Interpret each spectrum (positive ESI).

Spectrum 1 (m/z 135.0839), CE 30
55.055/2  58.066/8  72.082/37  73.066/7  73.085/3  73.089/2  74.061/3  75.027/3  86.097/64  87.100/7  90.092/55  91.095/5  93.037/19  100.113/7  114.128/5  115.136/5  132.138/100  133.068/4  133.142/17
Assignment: Mass differences fit C3H6 to 93.037. It comes off at 721 s.

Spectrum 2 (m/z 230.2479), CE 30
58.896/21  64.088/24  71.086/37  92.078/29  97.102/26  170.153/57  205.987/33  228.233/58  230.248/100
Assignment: The ion is C14H32NO+. It comes off at 722 s.

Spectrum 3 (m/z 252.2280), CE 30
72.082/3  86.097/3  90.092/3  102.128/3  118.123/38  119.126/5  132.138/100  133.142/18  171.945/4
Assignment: By mass alone: 132.138 C7H18NO+, 118.123 C6H16NO+. It comes off at 722 s.

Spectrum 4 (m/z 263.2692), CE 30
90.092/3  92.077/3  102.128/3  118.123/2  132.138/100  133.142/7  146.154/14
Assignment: C14H35N2O2+; most likely C7H17NO as [2M+H]+. No structure assigned. Another ion of the same compound would help confirm this. Estimated probability 0.71. It comes off at 723 s.
Peaks: 146.154 = C8H20NO+; 132.138 = C7H18NO+

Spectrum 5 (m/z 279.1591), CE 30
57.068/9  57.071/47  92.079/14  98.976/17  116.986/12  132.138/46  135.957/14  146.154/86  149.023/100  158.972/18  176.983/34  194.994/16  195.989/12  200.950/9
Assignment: Tentatively Dibutyl phthalate, CCCCOC(=O)c1ccccc1C(=O)OCCCC or a related isomer (C16H22O4, [M+H]+). Some main peaks are unassigned, so the spectrum may be mixed. It comes off at 723 s.

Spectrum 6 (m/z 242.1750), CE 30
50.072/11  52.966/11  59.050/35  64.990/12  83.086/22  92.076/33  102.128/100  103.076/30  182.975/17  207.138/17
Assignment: Best ion formula, uncertain: C13H24NO3+. Estimated probability 0.78. It comes off at 723 s.
Peaks: 207.138 = C13H19O2+ (loss of H2O + NH3); 103.076 = C5H11O2+; 83.086 = C6H11+; 59.050 = C3H7O+

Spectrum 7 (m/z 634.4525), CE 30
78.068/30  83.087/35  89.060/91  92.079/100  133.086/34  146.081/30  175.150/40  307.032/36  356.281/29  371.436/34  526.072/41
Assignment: The ion is C33H64NO10+. It comes off at 724 s.

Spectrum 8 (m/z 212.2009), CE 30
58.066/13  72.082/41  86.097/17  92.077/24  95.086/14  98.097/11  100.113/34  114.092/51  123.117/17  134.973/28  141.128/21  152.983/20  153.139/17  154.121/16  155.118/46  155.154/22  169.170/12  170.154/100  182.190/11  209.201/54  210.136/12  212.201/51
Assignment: C13H26NO+; most likely C13H25NO as [M+H]+. No structure assigned. Estimated probability 0.81. It comes off at 725 s.
Peaks: 212.201 = C13H26NO+ precursor; 182.190 = C12H24N+ (loss of CH2O); 170.154 = C10H20NO+ (loss of C3H6); 141.128 = C9H17O+ (loss of C4H9N); 123.117 = C9H15+ (loss of C4H11NO); 114.092 = C6H12NO+ (loss of C7H14); 100.113 = C6H14N+; 98.097 = C6H12N+; 95.086 = C7H11+; 86.097 = C5H12N+; 72.082 = C4H10N+; 58.066 = C3H8N+

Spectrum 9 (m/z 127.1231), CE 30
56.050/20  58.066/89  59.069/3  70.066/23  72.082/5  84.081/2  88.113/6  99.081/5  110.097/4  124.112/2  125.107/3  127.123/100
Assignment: C7H15N2+; most likely C7H14N2 as [M+H]+. No structure assigned. Estimated probability 0.71. It comes off at 727 s.
Peaks: 127.123 = C7H15N2+ precursor; 110.097 = C7H12N+ (loss of NH3); 88.113 = C5H14N+ (loss of C2HN); 72.082 = C4H10N+ (loss of C3H5N); 70.066 = C4H8N+ (loss of C3H7N); 58.066 = C3H8N+ (loss of C4H7N); 56.050 = C3H6N+ (loss of C4H9N)

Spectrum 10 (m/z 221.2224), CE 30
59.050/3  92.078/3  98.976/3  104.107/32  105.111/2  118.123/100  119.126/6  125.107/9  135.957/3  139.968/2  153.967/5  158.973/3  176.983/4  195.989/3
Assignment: By mass alone: 118.123 C6H16NO+, 104.107 C5H14NO+. It comes off at 727 s.

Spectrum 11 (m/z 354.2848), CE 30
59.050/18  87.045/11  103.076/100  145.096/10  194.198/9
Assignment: C17H40NO6+; most likely C17H36O6 as [M+NH4]+. No structure assigned. This scan alone may not settle the call. Estimated probability 0.88. It comes off at 729 s.
Chance of each structure for C17H36O6 [M+NH4]+: CCCCOCCOCCOCOCCOCCOCCCC: 0.38; not listed: 0.62
Peaks: 103.076 = C5H11O2+; 87.045 = C4H7O2+; 59.050 = C3H7O+

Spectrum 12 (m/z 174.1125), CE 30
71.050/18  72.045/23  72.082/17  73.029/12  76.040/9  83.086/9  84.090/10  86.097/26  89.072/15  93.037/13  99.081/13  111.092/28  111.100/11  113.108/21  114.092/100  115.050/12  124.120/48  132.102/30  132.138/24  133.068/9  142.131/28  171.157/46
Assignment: C8H16NO3+; most likely C8H15NO3 as [M+H]+. No structure assigned. It comes off at 729 s.

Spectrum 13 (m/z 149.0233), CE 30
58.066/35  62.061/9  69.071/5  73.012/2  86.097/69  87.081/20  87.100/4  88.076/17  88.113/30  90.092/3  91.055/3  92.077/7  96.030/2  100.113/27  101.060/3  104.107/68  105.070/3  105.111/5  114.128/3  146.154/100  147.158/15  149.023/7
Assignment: No confident match or formula. It comes off at 729 s.

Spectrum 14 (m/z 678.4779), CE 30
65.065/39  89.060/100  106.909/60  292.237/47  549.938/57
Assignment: Best ion formula, uncertain: C35H68NO11+. This scan alone may not settle the call. Some main peaks are unassigned, so the spectrum may be mixed. It comes off at 729 s.

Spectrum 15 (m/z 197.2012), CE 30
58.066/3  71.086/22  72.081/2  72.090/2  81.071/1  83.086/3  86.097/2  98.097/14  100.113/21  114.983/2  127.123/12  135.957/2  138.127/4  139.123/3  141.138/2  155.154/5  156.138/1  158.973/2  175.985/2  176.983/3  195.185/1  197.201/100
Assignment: C12H25N2+; most likely C12H24N2 as [M+H]+. No structure assigned. Estimated probability 0.80. It comes off at 730 s.
Peaks: 197.201 = C12H25N2+ precursor; 155.154 = C9H19N2+ (loss of C3H6); 141.138 = C8H17N2+ (loss of C4H8); 139.123 = C8H15N2+ (loss of C4H10); 138.127 = C9H16N+ (loss of C3H9N); 127.123 = C7H15N2+ (loss of C5H10); 100.113 = C6H14N+ (loss of C6H11N); 98.097 = C6H12N+ (loss of C6H13N); 86.097 = C5H12N+; 83.086 = C6H11+; 81.071 = C6H9+; 72.081 = C4H10N+; 71.086 = C5H11+; 58.066 = C3H8N+

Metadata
Source: Homo sapiens
Acquired on: Thermo Q Exactive Orbitrap
Material: cultured cells
Genotype: IFITM3 overexpression
Strain: K562
Sample: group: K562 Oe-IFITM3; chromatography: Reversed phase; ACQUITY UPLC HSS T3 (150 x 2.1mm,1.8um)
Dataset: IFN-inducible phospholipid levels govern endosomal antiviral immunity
